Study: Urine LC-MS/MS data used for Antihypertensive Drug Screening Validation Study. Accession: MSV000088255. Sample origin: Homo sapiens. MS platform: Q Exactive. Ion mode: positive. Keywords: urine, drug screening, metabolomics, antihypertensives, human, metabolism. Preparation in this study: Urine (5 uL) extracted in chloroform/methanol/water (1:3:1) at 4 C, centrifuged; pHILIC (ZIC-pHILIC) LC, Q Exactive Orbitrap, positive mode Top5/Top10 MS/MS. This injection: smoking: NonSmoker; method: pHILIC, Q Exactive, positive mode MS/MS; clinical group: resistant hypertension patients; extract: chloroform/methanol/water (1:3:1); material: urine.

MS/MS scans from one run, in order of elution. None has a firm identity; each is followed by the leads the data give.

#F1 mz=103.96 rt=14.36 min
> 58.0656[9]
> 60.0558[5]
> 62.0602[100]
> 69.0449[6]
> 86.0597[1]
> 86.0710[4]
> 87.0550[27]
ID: Formula: undetermined. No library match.

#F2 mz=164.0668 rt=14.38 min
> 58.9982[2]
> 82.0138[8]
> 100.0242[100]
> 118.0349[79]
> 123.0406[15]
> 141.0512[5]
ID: Likely magnesium adduct ion: MgC6H10N3O+.

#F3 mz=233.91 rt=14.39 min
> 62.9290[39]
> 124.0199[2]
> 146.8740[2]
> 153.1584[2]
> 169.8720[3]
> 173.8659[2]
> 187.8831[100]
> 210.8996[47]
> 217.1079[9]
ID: Likely inorganic or metal-containing ion.

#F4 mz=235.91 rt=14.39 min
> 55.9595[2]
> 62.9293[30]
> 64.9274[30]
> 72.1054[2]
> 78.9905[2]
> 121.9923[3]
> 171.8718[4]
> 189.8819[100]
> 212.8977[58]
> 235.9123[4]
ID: Likely inorganic or metal-containing ion.

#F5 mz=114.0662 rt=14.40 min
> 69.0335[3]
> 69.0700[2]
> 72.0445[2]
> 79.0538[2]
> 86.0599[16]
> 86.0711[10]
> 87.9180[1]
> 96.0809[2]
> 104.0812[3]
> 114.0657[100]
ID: Small ions: 86.0711 C3H8N3+, 86.0599 C4H8NO+, 72.0445 C3H6NO+, 69.0700 C5H9+, 69.0335 C4H5O+. Formula: undetermined. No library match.

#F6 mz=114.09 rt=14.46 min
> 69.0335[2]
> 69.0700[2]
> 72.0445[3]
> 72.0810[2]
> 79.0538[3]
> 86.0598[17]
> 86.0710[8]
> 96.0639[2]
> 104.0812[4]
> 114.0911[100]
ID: Small ions: 86.0710 C3H8N3+, 86.0598 C4H8NO+, 72.0810 C4H10N+, 72.0445 C3H6NO+, 69.0700 C5H9+, 69.0335 C4H5O+. Formula: undetermined. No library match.

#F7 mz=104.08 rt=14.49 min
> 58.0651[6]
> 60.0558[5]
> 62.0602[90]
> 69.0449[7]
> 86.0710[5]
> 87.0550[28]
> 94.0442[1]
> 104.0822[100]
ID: Small ions: 87.0550 C3H7N2O+, 86.0710 C3H8N3+, 58.0651 C3H8N+. Formula: undetermined. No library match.

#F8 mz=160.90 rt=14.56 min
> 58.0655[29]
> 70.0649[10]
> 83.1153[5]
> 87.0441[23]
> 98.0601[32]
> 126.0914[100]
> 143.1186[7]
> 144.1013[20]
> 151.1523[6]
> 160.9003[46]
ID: Formula: undetermined. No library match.

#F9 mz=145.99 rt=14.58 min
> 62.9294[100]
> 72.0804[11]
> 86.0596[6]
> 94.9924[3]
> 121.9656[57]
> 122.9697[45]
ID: Likely inorganic or metal-containing ion.

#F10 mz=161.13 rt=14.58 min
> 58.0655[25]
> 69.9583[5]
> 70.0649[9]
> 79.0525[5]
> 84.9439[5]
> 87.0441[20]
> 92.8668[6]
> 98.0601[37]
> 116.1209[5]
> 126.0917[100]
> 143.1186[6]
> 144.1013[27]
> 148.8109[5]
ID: Small ions: 87.0441 C4H7O2+, 70.0649 C4H8N+, 58.0655 C3H8N+. Formula: undetermined. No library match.

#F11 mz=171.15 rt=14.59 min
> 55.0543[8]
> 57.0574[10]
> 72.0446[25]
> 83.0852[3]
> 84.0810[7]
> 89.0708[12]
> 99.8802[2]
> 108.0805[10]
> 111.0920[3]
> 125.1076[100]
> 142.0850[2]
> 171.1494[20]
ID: Small ions: 125.1076 C7H13N2+, 89.0708 C3H9N2O+, 84.0810 C5H10N+, 72.0446 C3H6NO+, 55.0543 C4H7+. Formula: undetermined. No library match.

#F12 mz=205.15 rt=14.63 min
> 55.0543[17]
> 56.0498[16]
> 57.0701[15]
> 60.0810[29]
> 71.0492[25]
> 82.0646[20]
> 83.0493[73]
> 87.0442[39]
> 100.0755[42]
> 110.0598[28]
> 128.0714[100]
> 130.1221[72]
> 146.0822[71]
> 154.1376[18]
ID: Small ions: 60.0810 C3H10N+, 56.0498 C3H6N+. Formula: undetermined. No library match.

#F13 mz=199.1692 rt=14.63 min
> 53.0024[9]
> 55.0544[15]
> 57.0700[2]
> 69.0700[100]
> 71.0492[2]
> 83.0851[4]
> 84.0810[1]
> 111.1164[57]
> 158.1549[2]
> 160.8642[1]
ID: Small ions: 69.0700 C5H9+, 55.0544 C4H7+. Formula: undetermined. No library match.

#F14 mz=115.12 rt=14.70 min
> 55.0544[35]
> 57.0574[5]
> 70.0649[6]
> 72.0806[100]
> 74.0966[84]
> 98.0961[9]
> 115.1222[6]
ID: Formula: undetermined. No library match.

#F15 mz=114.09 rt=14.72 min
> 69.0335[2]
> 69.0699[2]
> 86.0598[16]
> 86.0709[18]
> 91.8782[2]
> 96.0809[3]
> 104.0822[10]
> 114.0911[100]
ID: Small ions: 96.0809 C6H10N+, 86.0709 C3H8N3+, 86.0598 C4H8NO+, 69.0699 C5H9+, 69.0335 C4H5O+. Formula: undetermined. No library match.

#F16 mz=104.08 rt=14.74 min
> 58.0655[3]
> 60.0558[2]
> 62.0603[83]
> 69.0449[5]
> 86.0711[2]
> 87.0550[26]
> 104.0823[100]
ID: Small ions: 87.0550 C3H7N2O+. Formula: undetermined. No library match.

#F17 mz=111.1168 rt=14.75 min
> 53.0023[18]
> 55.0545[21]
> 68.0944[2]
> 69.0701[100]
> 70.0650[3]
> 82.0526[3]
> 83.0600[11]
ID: Small ions: 69.0701 C5H9+, 55.0545 C4H7+. Formula: undetermined. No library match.

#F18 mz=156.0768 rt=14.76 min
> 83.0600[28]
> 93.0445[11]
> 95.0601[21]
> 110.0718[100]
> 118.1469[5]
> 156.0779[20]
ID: Small ions: 95.0601 C5H7N2+, 93.0445 C5H5N2+, 83.0600 C4H7N2+. Formula: undetermined. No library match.

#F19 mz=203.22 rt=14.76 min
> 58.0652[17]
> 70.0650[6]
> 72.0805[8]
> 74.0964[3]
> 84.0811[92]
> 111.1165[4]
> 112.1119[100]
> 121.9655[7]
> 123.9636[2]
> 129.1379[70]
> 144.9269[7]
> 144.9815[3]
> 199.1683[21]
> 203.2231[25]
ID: Formula: undetermined. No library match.

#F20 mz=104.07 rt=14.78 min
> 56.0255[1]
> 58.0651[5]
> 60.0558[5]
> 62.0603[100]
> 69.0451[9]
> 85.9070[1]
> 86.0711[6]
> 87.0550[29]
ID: Small ions: 62.0603 C2H8NO+. Formula: undetermined. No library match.

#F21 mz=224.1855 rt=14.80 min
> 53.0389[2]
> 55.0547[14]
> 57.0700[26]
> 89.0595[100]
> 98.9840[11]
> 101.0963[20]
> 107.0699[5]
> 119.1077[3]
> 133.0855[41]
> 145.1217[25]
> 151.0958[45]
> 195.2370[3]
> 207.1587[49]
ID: Formula: undetermined. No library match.

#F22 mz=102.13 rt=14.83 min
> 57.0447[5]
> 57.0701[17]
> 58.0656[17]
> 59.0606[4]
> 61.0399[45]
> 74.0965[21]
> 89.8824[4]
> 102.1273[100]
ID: Small ions: 58.0656 C3H8N+. Formula: undetermined. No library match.

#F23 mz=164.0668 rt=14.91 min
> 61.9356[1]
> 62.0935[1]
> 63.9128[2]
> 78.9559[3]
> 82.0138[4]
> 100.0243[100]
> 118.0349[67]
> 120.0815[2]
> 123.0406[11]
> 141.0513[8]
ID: Likely magnesium adduct ion: MgC6H10N3O+.

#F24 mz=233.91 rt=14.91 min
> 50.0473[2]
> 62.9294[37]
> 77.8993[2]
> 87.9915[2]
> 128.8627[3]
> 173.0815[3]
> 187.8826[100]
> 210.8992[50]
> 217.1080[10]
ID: Likely inorganic or metal-containing ion.

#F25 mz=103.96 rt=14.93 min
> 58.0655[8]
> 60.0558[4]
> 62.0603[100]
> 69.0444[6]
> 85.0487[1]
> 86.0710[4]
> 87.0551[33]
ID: Formula: undetermined. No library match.

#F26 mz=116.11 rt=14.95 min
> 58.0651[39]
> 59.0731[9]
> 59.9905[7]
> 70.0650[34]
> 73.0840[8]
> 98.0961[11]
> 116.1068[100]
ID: Formula: undetermined. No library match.

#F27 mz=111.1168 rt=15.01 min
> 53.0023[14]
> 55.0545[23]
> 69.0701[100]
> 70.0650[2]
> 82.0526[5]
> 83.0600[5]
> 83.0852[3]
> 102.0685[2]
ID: Small ions: 69.0701 C5H9+, 55.0545 C4H7+. Formula: undetermined. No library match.

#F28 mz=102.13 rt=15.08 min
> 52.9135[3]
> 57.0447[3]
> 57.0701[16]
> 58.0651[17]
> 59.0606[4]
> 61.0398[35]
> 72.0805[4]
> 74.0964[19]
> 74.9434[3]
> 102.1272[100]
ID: Formula: undetermined. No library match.

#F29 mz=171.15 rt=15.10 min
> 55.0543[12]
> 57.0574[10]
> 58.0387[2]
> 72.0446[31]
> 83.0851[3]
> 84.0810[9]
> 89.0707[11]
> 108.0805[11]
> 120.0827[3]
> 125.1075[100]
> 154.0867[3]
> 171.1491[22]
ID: Small ions: 125.1075 C7H13N2+, 89.0707 C3H9N2O+, 84.0810 C5H10N+, 72.0446 C3H6NO+, 55.0543 C4H7+. Formula: undetermined. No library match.
